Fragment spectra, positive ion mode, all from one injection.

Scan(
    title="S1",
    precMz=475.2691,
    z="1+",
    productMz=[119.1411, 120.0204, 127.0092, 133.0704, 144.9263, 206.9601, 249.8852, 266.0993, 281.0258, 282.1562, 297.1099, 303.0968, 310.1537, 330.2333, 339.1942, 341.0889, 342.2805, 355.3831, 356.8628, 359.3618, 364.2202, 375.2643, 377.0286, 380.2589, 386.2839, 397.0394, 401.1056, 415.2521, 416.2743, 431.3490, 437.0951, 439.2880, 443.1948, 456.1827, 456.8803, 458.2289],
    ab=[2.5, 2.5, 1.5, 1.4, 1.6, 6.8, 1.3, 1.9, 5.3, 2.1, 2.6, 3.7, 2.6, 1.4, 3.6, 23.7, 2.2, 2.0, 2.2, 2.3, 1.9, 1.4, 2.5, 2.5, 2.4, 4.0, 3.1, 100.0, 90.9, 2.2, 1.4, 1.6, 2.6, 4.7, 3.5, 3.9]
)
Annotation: Tentative composition C28H35N4O3+. A better scan would help confirm this. tR 4.1 min.

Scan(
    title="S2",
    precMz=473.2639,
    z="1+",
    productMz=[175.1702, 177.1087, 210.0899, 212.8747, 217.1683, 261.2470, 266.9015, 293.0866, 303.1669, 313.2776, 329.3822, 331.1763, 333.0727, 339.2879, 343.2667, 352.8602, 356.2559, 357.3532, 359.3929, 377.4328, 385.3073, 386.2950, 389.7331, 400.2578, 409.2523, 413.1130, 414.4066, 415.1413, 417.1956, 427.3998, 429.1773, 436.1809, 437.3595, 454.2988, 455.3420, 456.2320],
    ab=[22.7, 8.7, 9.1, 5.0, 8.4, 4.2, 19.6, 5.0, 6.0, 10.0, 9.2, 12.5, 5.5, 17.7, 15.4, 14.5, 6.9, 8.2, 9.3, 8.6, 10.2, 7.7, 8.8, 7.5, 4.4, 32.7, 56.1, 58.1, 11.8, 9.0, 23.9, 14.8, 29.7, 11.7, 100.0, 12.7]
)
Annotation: Tentative composition C26H37N2O6+. A better scan would help confirm this. Much of the strong signal is not assigned to this ion. tR 4.4 min.

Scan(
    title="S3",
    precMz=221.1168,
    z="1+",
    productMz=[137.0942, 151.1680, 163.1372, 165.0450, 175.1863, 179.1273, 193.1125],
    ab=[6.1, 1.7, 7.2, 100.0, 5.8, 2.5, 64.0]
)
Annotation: Composition C13H17O3+; not identified further. A better scan would help confirm this. Much of the strong signal is not assigned to this ion. tR 4.5 min.

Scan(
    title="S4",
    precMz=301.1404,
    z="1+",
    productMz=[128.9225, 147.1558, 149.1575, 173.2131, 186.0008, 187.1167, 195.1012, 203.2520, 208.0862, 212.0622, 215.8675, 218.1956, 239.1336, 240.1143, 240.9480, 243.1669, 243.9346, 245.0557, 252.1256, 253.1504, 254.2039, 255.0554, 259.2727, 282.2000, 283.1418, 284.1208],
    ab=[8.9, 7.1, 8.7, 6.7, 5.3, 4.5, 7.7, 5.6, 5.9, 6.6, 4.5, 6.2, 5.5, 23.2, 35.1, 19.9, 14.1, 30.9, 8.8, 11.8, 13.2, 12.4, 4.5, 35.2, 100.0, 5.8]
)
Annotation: Tentative composition C16H22NaO4+. This ion alone may not settle the call. tR 4.7 min.

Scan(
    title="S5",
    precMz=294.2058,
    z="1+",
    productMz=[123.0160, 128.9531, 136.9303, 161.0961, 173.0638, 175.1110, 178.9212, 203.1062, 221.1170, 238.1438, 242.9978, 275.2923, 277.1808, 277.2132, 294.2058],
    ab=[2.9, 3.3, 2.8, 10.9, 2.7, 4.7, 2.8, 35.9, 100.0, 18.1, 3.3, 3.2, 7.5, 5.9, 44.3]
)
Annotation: Tentative composition C17H28NO3+. tR 4.8 min.
Fragment ions: 294.2058: C17H28NO3+ precursor; 238.1438: C13H20NO3+ (loss of C4H8); 221.1170: C13H17O3+ (loss of C4H11N); 175.1110: C12H15O+; 161.0961: C11H13O+

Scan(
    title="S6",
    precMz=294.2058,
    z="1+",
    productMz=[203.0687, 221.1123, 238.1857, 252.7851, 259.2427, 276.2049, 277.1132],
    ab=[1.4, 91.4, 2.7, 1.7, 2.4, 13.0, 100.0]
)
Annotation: Composition C17H28NO3+; not identified further. A better scan would help confirm this. Much of the strong signal is not assigned to this ion. tR 4.8 min.

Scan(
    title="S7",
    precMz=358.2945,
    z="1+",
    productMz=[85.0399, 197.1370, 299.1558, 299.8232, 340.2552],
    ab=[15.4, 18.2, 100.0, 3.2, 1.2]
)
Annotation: Composition C20H40NO4+; not identified further. A better scan would help confirm this. Much of the strong signal is not assigned to this ion. tR 4.9 min.

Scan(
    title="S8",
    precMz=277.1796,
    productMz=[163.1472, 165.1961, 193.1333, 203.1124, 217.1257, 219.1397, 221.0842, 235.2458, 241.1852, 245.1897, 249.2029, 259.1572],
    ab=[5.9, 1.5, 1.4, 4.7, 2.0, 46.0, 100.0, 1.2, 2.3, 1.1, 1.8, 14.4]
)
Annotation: Composition C17H25O3+; not identified further. A better scan would help confirm this. Much of the strong signal is not assigned to this ion. tR 5.1 min.

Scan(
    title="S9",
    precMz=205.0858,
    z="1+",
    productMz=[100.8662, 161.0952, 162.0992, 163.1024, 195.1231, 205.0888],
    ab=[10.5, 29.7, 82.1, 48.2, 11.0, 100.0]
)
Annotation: Tentative composition C12H13O3+. A better scan would help confirm this. tR 5.1 min.

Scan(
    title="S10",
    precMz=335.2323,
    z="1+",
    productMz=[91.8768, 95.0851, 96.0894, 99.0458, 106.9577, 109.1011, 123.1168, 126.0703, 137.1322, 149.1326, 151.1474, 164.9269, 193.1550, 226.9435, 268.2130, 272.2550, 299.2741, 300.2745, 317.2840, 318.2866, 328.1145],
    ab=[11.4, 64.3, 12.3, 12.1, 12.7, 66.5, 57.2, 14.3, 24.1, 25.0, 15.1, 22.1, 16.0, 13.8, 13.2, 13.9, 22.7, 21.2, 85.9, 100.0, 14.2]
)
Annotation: Tentative composition C19H31N2O3+. A better scan would help confirm this. tR 5.2 min.

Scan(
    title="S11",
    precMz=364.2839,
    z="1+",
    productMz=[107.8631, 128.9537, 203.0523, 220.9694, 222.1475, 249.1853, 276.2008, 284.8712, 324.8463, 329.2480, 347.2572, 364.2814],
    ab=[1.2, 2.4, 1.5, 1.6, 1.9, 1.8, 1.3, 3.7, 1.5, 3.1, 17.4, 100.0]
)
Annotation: Losses from the precursor: NH3 to 347.2572, H2O + NH3 to 329.2480. Candidate ion formulas, none certain: C22H38NO3+ (score 0.87, explains 40%). The first would be C22H37NO3 as [M+H]+. If C22H38NO3+: main product ions: 347.2572 C22H35O3+, 329.2480 C22H33O2+, 249.1853 C16H25O2+. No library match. tR 5.2 min.

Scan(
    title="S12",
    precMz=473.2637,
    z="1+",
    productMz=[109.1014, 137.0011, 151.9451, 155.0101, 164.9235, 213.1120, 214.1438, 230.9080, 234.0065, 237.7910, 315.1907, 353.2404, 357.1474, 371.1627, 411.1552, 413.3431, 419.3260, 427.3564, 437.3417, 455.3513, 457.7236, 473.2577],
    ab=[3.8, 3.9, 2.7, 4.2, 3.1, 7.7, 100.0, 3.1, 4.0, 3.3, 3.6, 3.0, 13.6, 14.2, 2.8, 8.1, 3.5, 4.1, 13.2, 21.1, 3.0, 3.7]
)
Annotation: Tentative composition C26H37N2O6+. A better scan would help confirm this. tR 5.5 min.
Fragment ions: 214.1438: C11H20NO3+; 213.1120: C11H17O4+

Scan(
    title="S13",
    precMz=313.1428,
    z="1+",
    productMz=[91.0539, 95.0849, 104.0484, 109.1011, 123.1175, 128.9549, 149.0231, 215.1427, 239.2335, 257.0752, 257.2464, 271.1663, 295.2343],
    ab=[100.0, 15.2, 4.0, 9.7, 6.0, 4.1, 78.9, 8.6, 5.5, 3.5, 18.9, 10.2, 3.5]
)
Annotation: [M+H]+ of C19H20O4; a weak lead is Benzyl butyl phthalate, CCCCOC(=O)c1ccccc1C(=O)OCc1ccccc1 or something close to it. tR 5.6 min.
Ranked candidates for C19H20O4 [M+H]+: Benzyl butyl phthalate, CCCCOC(=O)c1ccccc1C(=O)OCc1ccccc1 0.51; none of these 0.49
Fragment ions: 215.1427: C15H19O+ (loss of C4H2O3); 149.0231: C8H5O3+; 123.1175: C9H15+; 109.1011: C8H13+; 95.0849: C7H11+; 91.0539: C7H7+

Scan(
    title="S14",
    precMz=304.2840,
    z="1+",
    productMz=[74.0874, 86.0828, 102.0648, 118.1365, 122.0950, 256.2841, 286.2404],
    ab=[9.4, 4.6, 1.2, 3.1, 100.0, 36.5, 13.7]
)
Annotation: Tentative composition C17H38NO3+. A better scan would help confirm this. tR 5.7 min.

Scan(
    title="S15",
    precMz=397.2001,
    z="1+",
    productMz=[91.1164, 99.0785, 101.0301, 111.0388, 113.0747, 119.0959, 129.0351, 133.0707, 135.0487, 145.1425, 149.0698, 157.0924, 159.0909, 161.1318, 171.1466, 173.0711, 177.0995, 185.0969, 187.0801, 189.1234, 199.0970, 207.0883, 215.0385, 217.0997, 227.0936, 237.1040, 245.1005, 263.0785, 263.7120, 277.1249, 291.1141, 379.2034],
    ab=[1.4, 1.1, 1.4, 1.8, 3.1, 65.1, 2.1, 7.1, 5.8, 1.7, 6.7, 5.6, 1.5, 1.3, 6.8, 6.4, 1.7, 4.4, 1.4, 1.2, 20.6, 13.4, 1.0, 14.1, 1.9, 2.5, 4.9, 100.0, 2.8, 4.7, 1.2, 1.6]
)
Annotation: Composition C24H29O5+; not identified further. A better scan would help confirm this. Much of the strong signal is not assigned to this ion. tR 5.8 min.

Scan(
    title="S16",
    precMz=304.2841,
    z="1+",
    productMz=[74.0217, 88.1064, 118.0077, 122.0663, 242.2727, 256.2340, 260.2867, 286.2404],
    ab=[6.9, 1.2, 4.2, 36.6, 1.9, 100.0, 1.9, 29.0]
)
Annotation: Tentative composition C17H38NO3+. A better scan would help confirm this. Much of the strong signal is not assigned to this ion. tR 5.9 min.

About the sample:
Species: Homo sapiens
Preparation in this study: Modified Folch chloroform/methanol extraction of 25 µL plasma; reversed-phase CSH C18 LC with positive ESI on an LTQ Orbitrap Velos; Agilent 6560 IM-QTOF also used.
Extract: modified Folch chloroform/methanol
Material: plasma
Method: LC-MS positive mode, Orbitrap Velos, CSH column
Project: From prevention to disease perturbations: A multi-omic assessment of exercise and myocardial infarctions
